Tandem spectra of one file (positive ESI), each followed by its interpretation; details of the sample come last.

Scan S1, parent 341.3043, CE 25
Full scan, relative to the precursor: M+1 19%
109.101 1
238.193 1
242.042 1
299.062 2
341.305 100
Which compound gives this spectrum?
Ion formula probably C21H41O3+. Possibly formed in the source. Retention 21.7 min.

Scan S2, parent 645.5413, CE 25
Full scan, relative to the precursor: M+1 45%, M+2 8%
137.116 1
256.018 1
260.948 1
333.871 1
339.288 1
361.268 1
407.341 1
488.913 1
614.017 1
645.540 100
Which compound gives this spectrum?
Ion formula probably C39H74NaO5+. Retention 22.7 min.

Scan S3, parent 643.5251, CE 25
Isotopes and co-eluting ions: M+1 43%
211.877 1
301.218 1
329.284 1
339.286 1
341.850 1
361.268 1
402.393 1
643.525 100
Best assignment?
Ion formula probably C39H72NaO5+. A better scan would help confirm this. Retention 21.6 min.

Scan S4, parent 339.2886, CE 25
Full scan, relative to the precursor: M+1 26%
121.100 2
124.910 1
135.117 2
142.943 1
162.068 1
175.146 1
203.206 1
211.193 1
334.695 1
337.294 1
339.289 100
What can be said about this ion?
Ion formula probably C21H39O3+. Retention 21.5 min.

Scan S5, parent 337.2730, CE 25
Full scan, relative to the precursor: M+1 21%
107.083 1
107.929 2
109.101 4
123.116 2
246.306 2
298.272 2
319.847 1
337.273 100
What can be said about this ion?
Composition C21H37O3+; not identified further. Retention 21.9 min.

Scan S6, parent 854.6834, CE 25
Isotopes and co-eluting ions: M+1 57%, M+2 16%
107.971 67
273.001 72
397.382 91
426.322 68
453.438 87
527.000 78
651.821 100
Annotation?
Ion formula probably C53H92NO7+. A better scan would help confirm this. Some main peaks are unassigned, so the spectrum may be mixed. Retention 22.4 min.

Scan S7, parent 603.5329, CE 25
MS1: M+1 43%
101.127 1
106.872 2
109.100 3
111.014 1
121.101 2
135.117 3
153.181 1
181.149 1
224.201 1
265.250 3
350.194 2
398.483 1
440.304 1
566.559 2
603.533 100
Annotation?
Ion formula probably C39H71O4+. Retention 21.7 min.

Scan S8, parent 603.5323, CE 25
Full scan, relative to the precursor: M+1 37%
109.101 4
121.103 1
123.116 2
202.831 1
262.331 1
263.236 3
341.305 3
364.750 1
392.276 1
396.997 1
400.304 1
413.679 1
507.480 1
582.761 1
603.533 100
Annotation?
Ion formula probably C39H71O4+. A better scan would help confirm this. Retention 21.8 min.

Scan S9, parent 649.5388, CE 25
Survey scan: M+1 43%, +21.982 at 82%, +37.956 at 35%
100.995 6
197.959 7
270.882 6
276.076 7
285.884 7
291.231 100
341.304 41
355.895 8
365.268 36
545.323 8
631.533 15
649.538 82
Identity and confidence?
Ion formula probably C40H73O6+. Retention 21.4 min.

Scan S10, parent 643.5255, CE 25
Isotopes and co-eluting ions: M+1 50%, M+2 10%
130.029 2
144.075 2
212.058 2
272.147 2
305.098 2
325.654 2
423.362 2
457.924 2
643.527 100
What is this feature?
Ion formula probably C39H72NaO5+. Another ion of the same compound would help confirm this. Retention 22.0 min.

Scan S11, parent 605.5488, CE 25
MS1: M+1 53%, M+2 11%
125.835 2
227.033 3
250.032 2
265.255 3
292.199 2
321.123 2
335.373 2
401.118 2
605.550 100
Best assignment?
Ion formula probably C39H73O4+. A better scan would help confirm this. Retention 22.7 min.

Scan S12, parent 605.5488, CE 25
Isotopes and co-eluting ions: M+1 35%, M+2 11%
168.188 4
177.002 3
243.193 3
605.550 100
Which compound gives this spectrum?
Ion formula probably C39H73O4+. A better scan would help confirm this. Retention 22.7 min.

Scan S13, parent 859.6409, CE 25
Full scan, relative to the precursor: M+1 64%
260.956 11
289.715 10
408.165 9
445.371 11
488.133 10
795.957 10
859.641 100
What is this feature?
Ion formula probably C53H88NaO7+. Another ion of the same compound would help confirm this. Retention 22.3 min.

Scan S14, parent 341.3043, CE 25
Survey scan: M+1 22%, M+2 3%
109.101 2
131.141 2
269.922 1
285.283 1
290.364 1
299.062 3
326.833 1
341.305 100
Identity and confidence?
Ion formula probably C21H41O3+. A better scan would help confirm this. Retention 21.9 min.

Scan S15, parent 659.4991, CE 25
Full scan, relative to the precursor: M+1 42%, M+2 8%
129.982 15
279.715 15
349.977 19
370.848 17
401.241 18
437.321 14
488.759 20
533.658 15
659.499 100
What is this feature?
Likely inorganic or metal-containing ion. Confidence 0.65. Retention 21.9 min.

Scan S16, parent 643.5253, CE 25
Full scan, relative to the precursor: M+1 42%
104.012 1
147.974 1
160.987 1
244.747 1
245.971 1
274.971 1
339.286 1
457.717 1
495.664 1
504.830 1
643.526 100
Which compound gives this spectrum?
Likely inorganic or metal-containing ion. Confidence 0.65. Retention 21.6 min.

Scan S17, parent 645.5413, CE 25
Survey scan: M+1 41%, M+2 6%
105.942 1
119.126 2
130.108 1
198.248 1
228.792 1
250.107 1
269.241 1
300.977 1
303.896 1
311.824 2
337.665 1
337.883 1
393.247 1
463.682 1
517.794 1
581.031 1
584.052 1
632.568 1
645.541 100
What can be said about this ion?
Composition C39H74NaO5+; not identified further. Another ion of the same compound would help confirm this. Retention 22.7 min.

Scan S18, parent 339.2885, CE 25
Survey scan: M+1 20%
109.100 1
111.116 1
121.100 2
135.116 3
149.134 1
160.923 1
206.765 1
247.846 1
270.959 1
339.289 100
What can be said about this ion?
C21H39O3+; most likely C21H38O3 as [M+H]+. No structure assigned. Confidence 0.74. Retention 21.6 min.
Fragment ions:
  109.100 C8H13+
  111.116 C8H15+
  121.100 C9H13+
  135.116 C10H15+
  339.289 C21H39O3+ (precursor)
Candidates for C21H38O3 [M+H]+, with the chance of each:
  Glycidyl oleate, CCCCCCCCC=CCCCCCCCC(=O)OCC1CO1 (0.30)
  other (0.70)

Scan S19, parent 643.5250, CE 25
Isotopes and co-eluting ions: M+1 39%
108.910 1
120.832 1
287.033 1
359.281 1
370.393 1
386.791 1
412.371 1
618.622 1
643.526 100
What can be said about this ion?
Ion formula probably C39H72NaO5+. Another ion of the same compound would help confirm this. Retention 21.9 min.

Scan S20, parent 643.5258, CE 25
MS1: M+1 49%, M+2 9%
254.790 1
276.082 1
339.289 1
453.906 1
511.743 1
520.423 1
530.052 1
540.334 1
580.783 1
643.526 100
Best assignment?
Ion formula probably C39H72NaO5+. A better scan would help confirm this. Retention 21.5 min.

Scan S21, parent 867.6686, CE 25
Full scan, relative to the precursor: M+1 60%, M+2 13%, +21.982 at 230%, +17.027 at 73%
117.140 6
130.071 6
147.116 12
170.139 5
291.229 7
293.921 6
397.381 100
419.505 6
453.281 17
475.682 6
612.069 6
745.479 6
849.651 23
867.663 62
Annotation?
Not annotated. Retention 22.4 min.

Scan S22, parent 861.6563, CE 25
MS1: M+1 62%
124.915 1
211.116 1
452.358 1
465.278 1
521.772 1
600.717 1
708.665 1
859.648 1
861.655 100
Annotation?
Ion formula probably C53H90NaO7+. Another ion of the same compound would help confirm this. Retention 22.9 min.

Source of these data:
Organism or sample type: Hevea pauciflora
MS platform: Thermo LTQ XL
Study design: Latex lipidomes of six Hevea species and varieties were compared to find lipid differences that may underlie latex properties. H. brasiliensis was compared with related Hevea species, using three biological replicates per sample.
Sample metadata: method: positive mode, reversed phase C18; material: latex; chromatography: Reversed phase; CERI L-column3 C18 Metal-Free column (100 x 2mm, 2µm); sample source: Latex; species: H. pauciflora
Study: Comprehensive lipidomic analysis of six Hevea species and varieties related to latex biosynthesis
